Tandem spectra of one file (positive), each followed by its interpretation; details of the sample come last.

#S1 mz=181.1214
(123.0810 | 999) C8H11O+ (loss of C3H6O)
(101.9498 | 338)
(99.9691 | 222)
(124.0797 | 102)
(98.9612 | 87)
(95.0839 | 84)
(97.9694 | 59)
(121.1009 | 54) C9H13+ (loss of C2H4O2)
(57.9331 | 50)
(67.0546 | 47) C5H7+
(69.0680 | 45)
(122.0611 | 43)
(97.0656 | 37)
(95.0573 | 37)
What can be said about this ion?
Ion formula probably C11H17O2+. RT = 936 s

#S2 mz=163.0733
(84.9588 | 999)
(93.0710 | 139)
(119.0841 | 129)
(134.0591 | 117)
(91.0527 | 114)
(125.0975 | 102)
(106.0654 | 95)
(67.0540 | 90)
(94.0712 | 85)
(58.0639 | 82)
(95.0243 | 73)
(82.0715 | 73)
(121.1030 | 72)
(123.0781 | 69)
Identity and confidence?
Mass differences fit CO2 to 119.0841. Fragments with one fitting formula: 106.0654 C7H8N+, 93.0710 C7H9+, 67.0540 C5H7+, 58.0639 C3H8N+. No formula scored well. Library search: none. RT = 938 s

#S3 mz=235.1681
(235.1687 | 999) C15H23O2+ (precursor)
(57.0692 | 630) C4H9+
(179.1049 | 260)
(123.0430 | 106) C7H7O2+
(125.0981 | 69)
(123.0801 | 63) C8H11O+
(159.1143 | 61)
(206.0778 | 48)
(67.0551 | 48) C5H7+
(84.0862 | 46)
(95.0841 | 45)
(207.0569 | 45)
(151.0738 | 44)
(217.1570 | 43) C15H21O+ (loss of H2O)
Identity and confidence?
C15H23O2+; most likely C15H22O2 as [M+H]+. No structure assigned. RT = 916 s.
Ranked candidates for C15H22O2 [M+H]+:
  3,5-Di-tert-butylsalicylaldehyde, CC(C)(C)c1cc(C=O)c(O)c(C(C)(C)C)c1 (7%)
  3,5-Ditert-butyl-4-hydroxybenzaldehyde, CC(C)(C)c1cc(C=O)cc(C(C)(C)C)c1O (4%)
  something else (89%)

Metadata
Organism listed for the study: Homo sapiens
Instrument: 6545 Q-TOF LC/MS
Title: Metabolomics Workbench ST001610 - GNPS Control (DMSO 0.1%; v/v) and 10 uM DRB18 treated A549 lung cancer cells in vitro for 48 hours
